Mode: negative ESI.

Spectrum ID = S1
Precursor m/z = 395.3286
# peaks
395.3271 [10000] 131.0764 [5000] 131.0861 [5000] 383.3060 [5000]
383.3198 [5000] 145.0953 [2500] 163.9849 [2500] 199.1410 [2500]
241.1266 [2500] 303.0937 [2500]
Ion formula probably C23H43N2O3-. Some main peaks are unassigned, so the spectrum may be mixed. Retention 192 s.

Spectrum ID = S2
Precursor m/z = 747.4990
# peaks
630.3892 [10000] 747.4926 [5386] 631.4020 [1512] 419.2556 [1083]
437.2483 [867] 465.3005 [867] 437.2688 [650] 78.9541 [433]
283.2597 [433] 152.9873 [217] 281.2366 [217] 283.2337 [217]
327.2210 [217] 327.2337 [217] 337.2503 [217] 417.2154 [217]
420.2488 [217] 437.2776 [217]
Ion formula probably C43H72O8P-. This scan alone may not settle the call. Retention 193 s.

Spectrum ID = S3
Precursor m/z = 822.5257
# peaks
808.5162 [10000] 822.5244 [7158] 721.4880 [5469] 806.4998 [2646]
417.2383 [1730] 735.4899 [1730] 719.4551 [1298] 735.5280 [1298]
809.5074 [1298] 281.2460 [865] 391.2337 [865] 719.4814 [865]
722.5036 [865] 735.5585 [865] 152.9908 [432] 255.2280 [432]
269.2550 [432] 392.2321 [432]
Ion formula probably C43H78NNaO10P-. This ion alone may not settle the call. Retention 194 s.
Peaks: 281.2460 = C16H34NaO2-; 392.2321 = C20H36NNaO3P-; 806.4998 = C42H74NNaO10P-; 808.5162 = C42H76NNaO10P-; 822.5244 = C43H78NNaO10P- precursor

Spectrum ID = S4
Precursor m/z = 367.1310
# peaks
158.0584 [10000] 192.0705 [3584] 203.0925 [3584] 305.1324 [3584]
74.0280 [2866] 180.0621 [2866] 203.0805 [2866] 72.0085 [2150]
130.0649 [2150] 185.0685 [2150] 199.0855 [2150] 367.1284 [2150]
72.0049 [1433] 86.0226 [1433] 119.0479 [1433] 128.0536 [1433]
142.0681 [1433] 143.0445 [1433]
C20H19N2O5-; most likely C20H20N2O5 as [M-H]-. No structure assigned. Retention 195 s.
Peaks: 72.0085 = C2H2NO2-; 130.0649 = C9H8N-; 185.0685 = C8H11NO4-•; 192.0705 = C13H8N2-•; 199.0855 = C9H13NO4-•; 367.1284 = C20H19N2O5- precursor

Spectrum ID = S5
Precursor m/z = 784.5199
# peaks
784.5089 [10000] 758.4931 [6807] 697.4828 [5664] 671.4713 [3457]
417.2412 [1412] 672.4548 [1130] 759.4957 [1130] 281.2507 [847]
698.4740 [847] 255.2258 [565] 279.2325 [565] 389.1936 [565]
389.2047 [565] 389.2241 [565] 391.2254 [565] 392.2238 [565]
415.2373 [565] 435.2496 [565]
Tentatively the lipid PS 36:3 (C42H76NO10P, [M-H]-). This scan alone may not settle the call. Retention 195 s.
Peaks: 279.2325 = C18H31O2-; 392.2238 = C25H30NO3-; 435.2496 = C21H40O7P-; 697.4828 = C39H70O8P-; 698.4740 = C38H69NO8P-; 758.4931 = C40H73NO10P-; 784.5089 = C42H75NO10P- precursor

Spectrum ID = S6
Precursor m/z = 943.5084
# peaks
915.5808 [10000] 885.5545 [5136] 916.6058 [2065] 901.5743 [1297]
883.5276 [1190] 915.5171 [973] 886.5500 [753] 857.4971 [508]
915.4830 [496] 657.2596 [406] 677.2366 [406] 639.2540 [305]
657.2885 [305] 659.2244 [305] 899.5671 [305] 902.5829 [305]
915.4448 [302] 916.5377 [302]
Ion formula probably C49H81ClO13P-. This ion alone may not settle the call. Retention 195 s.

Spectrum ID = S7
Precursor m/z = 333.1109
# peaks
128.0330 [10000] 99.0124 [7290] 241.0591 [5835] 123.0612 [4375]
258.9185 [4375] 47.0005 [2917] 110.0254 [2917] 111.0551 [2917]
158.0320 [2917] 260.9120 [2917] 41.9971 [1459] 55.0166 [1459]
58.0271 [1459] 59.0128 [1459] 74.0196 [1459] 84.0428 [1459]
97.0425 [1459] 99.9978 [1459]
Low-mass fragments fit 110.0254 C5H4NO2-, 59.0128 C2H3O2-. Retention 197 s.

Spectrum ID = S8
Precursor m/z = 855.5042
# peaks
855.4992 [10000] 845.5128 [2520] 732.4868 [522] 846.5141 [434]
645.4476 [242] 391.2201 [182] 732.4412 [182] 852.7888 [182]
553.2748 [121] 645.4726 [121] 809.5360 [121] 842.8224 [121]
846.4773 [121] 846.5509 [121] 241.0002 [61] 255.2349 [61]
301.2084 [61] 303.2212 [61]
Ion formula probably C45H76O13P-. This scan alone may not settle the call. Retention 197 s.

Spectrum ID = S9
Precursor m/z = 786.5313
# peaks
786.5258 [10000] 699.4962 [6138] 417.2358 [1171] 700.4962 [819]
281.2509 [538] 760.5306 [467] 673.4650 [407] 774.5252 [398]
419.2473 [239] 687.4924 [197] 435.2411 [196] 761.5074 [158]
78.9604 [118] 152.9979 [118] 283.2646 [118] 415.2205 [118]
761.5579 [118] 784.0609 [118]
C42H77NO10P-; most likely C42H78NO10P as [M-H]-. No structure assigned. Likely class: Glycerophospholipids. Retention 198 s.
Peaks: 699.4962 = C39H72O8P-; 786.5258 = C42H77NO10P- precursor

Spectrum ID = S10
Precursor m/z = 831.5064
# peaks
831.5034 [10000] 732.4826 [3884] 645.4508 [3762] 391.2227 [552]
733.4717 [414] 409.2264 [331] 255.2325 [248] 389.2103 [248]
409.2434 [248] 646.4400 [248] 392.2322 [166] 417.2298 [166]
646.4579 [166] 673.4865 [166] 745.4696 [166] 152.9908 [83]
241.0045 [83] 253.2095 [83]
Ion formula probably C43H76O13P-. Retention 198 s.
Peaks: 255.2325 = C16H31O2-; 391.2227 = C19H36O6P-; 409.2434 = C19H37O9-; 417.2298 = C24H33O6-; 673.4865 = C37H69O10-; 831.5034 = C43H76O13P- precursor

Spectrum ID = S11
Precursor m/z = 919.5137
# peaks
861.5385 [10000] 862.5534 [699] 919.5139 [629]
Ion formula probably C47H81ClO13P-. This ion alone may not settle the call. Some main peaks are unassigned, so the spectrum may be mixed. Retention 198 s.

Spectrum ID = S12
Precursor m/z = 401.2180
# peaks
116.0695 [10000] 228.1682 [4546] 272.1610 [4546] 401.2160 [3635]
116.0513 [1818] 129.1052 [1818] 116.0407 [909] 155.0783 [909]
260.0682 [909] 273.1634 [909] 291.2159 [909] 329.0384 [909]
Ion formula probably C21H29N4O4-. Retention 199 s.
Peaks: 116.0513 = C8H6N-; 260.0682 = C12H10N3O4-; 272.1610 = C12H22N3O4-; 401.2160 = C21H29N4O4- precursor
Structure candidates for C21H30N4O4 [M-H]-, most likely first: CC(C)C(N)C(=O)NC(Cc1c[nH]c2ccccc12)C(=O)NC(C(=O)O)C(C)C, p=0.27; CC(C)C(NC(=O)C(NC(=O)C(N)Cc1c[nH]c2ccccc12)C(C)C)C(=O)O, p=0.08; CCCC(NC(=O)C(Cc1c[nH]c2ccccc12)NC(=O)C(N)C(C)C)C(=O)O (in silico), p=0.03; other, p=0.62

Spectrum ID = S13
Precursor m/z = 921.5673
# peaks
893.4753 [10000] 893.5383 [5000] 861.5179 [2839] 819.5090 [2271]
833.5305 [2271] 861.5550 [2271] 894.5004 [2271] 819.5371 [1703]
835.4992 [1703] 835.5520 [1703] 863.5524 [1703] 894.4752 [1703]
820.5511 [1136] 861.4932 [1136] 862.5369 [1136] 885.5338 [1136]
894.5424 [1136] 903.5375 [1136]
Ion formula probably C47H86O15P-. This ion alone may not settle the call. Retention 199 s.

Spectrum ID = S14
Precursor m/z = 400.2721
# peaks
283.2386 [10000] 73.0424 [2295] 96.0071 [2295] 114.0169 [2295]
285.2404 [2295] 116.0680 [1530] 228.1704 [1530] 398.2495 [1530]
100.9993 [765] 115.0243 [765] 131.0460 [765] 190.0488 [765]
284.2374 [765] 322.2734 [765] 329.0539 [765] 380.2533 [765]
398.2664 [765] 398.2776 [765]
Ion formula probably C20H36N3O5-. The selected precursor is its M+2 isotope peak. Retention 200 s.

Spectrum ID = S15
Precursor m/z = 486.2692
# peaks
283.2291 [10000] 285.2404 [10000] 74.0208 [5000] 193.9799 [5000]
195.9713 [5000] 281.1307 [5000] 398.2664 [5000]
Ion formula probably C22H39F3NO7-. This ion alone may not settle the call. Retention 200 s.
Peaks: 283.2291 = C17H31O3-; 285.2404 = C18H31F2-

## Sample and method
Organism: Homo sapiens
MS platform: ABI Sciex 6600 TripleTOF
Run details: genotype: wild type; strain: PLC/PRF/5 (PLC) hepatocellular carcinoma cell line; material: Cultured cells; chromatography: HILIC; ACQUITY UPLC BEH Amide (100 x 2.1mm,1.7um)
Data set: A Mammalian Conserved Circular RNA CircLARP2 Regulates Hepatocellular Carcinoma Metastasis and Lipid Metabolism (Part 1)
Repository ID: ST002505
